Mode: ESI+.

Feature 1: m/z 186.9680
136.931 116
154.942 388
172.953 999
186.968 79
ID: Likely inorganic or metal-containing ion. tR 1.9 min.

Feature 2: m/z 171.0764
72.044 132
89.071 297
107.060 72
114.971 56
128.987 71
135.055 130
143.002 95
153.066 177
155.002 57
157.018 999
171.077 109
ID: Ion C7H11N2O3+, likely [M+H]+ of C7H10N2O3; structure open. tR 2.3 min.

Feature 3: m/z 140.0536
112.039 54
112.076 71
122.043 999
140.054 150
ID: The ion is C6H7N2O2+. What was isolated is the M+1 isotope of that ion. tR 2.7 min.

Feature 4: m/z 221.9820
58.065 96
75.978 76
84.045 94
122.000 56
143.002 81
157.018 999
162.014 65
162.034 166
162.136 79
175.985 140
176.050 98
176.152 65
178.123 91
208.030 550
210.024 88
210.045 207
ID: No formula scored well. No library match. tR 2.8 min.

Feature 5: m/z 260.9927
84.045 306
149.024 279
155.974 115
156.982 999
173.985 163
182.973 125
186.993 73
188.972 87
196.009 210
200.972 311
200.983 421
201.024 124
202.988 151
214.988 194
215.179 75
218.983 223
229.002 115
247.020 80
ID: Losses from the precursor: C2H2O to 218.983, CH2O2 to 214.988, C2H4O2 to 200.972. No formula scored well. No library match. tR 2.8 min.

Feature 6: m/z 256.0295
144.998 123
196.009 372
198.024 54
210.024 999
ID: Losses from the precursor: CH2O2 to 210.024, C2H4O2 to 196.009. No formula scored well. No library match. tR 2.8 min.

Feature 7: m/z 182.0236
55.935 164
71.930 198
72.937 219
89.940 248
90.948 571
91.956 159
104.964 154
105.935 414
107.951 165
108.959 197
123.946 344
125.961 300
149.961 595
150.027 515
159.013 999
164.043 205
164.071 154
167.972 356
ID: Reads as iron adduct ion (FeC4H14O4+). tR 2.9 min.

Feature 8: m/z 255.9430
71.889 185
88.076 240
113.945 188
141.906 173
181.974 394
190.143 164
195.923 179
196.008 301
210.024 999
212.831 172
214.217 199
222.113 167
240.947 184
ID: Losses from the precursor: C2H4O2 to 195.923. No formula scored well. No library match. tR 3.0 min.

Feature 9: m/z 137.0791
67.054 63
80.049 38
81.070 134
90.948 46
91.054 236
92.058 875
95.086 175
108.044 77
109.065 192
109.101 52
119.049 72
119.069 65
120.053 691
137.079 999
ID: The ion is C8H10NO+. What was isolated is the M+1 isotope of that ion. tR 3.2 min.

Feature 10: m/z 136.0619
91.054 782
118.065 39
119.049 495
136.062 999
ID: The ion is C5H6N5+. tR 3.3 min.

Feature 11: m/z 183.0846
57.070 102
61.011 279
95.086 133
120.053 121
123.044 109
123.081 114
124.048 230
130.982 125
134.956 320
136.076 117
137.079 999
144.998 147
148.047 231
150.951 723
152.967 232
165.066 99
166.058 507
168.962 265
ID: The ion is C9H12NO3+. What was isolated is the M+1 isotope of that ion. tR 3.3 min.

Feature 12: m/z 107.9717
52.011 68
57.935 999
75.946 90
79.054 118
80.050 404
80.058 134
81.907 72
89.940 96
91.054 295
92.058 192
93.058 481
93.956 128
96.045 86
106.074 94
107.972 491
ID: Reads as nickel adduct ion (NiCH6O2+). tR 4.8 min.

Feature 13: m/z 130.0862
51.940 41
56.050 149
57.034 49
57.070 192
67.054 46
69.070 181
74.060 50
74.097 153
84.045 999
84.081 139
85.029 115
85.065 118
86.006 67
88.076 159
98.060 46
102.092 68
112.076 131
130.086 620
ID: The ion is C6H12NO2+. A better scan would help confirm this. tR 8.1 min.
Annotated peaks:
  56.050 C3H6N+ loss of C3H6O2
  57.034 C3H5O+ loss of C3H7NO
  57.070 C4H9+ loss of C2H3NO2
  67.054 C5H7+ loss of CH5NO2
  69.070 C5H9+ loss of CH3NO2
  74.060 C3H8NO+ loss of C3H4O
  74.097 C4H12N+ loss of C2O2
  84.045 C4H6NO+ loss of C2H6O
  84.081 C5H10N+ loss of CH2O2
  85.029 C4H5O2+ loss of C2H7N
  85.065 C5H9O+ loss of CH3NO
  88.076 C4H10NO+ loss of C2H2O
  98.060 C5H8NO+ loss of CH4O
  102.092 C5H12NO+ loss of CO
  112.076 C6H10NO+ loss of H2O
  130.086 C6H12NO2+ precursor

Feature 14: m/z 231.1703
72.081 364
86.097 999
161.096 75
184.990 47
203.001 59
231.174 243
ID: [M+H]+ of C11H22N2O3; a weak lead is H-Ile-Val-OH, CCC(C)C(N)C(=O)NC(C(=O)O)C(C)C or something close to it. Class: Carboxylic acids and derivatives. tR 9.5 min.
Annotated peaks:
  72.081 C4H10N+
  86.097 C5H12N+
Structure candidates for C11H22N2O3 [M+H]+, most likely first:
  H-Ile-Val-OH, CCC(C)C(N)C(=O)NC(C(=O)O)C(C)C, p=50%
  Leucylvaline, CC(C)CC(N)C(=O)NC(C(=O)O)C(C)C, p=6%
  none of these, p=44%

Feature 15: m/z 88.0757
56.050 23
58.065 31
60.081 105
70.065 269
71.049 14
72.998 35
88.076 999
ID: Ion C4H10NO+, likely [M+H]+ of C4H9NO; structure open. A better scan would help confirm this. tR 9.7 min.
Annotated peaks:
  56.050 C3H6N+ loss of CH4O
  58.065 C3H8N+ loss of CH2O
  60.081 C3H10N+ loss of CO
  70.065 C4H8N+ loss of H2O
  71.049 C4H7O+ loss of NH3
  88.076 C4H10NO+ precursor
Structure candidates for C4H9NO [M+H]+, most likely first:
  2-(1-Aziridinyl)ethanol, OCCN1CC1, p=17%
  butanal oxime, CCCC=NO, p=3%
  N-propylformamide, CCCNC=O, p=3%
  none of these, p=77%

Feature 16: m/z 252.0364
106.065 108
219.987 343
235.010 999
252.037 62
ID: Losses from the precursor: NH3 to 235.010. No formula scored well. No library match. tR 12.4 min.

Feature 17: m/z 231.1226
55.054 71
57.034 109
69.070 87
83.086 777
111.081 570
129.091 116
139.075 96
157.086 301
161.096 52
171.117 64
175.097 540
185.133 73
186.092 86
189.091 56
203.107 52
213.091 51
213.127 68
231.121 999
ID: Losses from the precursor: C6H10O5 to 69.070. Formula candidates: C11H19O5+ (69% of fragment height). The first would be C11H18O5 as [M+H]+. If C11H19O5+: assigned ions: 175.097 C8H15O4+, 157.086 C8H13O3+, 139.075 C8H11O2+, 129.091 C7H13O2+, 111.081 C7H11O+, 83.086 C6H11+, 69.070 C5H9+, 57.034 C3H5O+, 55.054 C4H7+. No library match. tR 13.1 min.

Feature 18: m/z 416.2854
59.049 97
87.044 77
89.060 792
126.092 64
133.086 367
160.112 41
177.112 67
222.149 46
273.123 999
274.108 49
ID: The ion is C18H42NO9+. Class: Organooxygen compounds. tR 13.3 min.
Annotated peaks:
  59.049 C3H7O+
  87.044 C4H7O2+
  89.060 C4H9O2+
  133.086 C6H13O3+
  160.112 C11H14N+
  177.112 C8H17O4+
  222.149 C13H20NO2+

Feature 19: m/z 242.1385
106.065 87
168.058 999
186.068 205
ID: Best ion formula, uncertain: C12H20NO4+. This ion alone may not settle the call. Much of the strong signal is not assigned to this ion. tR 13.8 min.

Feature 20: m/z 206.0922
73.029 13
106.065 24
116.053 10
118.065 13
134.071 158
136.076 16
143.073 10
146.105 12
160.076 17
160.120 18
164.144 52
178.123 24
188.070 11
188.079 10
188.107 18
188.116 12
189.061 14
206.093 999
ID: Ion C10H12N3O2+, likely [M+H]+ of C10H11N3O2; structure open. tR 13.9 min.
Annotated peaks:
  73.029 C3H5O2+
  106.065 C7H8N+
  118.065 C8H8N+ loss of C2H4N2O2
  134.071 C7H8N3+ loss of C3H4O2
  206.093 C10H12N3O2+ precursor

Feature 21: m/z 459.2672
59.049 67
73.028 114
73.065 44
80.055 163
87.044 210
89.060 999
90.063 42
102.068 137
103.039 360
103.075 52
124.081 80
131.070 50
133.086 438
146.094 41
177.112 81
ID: Low-mass fragments fit 133.086 C6H13O3+, 131.070 C6H11O3+, 103.075 C5H11O2+, 103.039 C4H7O3+, 89.060 C4H9O2+, 87.044 C4H7O2+, 73.028 C3H5O2+, 59.049 C3H7O+. Formula candidates: C20H40N2NaO8+ (82% of fragment height). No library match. tR 14.1 min.

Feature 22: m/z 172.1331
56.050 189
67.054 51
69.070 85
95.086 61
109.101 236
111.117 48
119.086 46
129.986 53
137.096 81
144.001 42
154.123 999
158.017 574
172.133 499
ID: [M+H]+ of C9H17NO2, probably gabapentin, NCC1(CC(=O)O)CCCCC1. Class: Carboxylic acids and derivatives. tR 14.1 min.
Annotated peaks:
  56.050 C3H6N+
  67.054 C5H7+
  69.070 C5H9+
  95.086 C7H11+ loss of C2H7NO2
  109.101 C8H13+ loss of CH5NO2
  111.117 C8H15+ loss of CH3NO2
  119.086 C9H11+ loss of 2 H2O + NH3
  137.096 C9H13O+ loss of H2O + NH3
  154.123 C9H16NO+ loss of H2O
  172.133 C9H18NO2+ precursor
Structure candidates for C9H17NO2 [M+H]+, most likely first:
  gabapentin, NCC1(CC(=O)O)CCCCC1, p=77%
  none of these, p=23%

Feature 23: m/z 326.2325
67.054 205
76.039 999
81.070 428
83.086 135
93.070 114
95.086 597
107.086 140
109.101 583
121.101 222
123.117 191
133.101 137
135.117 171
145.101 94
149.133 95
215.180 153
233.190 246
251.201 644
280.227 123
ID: A weak lead: FA 16:2;O amide of glycine, C18H31NO4, [M+H]+. tR 15.1 min.
Annotated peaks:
  67.054 C5H7+
  76.039 C2H6NO2+
  81.070 C6H9+
  83.086 C6H11+
  93.070 C7H9+
  95.086 C7H11+
  107.086 C8H11+
  109.101 C8H13+
  121.101 C9H13+
  123.117 C9H15+
  133.101 C10H13+
  135.117 C10H15+
  145.101 C11H13+
  149.133 C11H17+
  215.180 C16H23+
  233.190 C16H25O+ loss of C2H7NO3
  251.201 C16H27O2+ loss of C2H5NO2
  280.227 C17H30NO2+ loss of CH2O2

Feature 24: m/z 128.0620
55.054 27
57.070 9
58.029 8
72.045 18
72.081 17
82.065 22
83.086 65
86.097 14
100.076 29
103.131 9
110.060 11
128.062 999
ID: No formula scored well. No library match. tR 15.9 min.

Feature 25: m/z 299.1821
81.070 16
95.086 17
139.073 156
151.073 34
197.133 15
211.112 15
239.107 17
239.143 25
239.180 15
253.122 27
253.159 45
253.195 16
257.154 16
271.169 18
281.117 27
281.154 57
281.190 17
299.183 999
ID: Low-mass fragments fit 95.086 C7H11+, 81.070 C6H9+. No formula scored well. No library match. tR 16.1 min.

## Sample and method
Mass spectrometer: Q Exactive HF
Method: LC-HRMS Q Exactive HF, positive mode
Extract: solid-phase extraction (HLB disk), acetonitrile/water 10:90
Setting: river, Luxembourg monitoring
Material: river surface water
Project: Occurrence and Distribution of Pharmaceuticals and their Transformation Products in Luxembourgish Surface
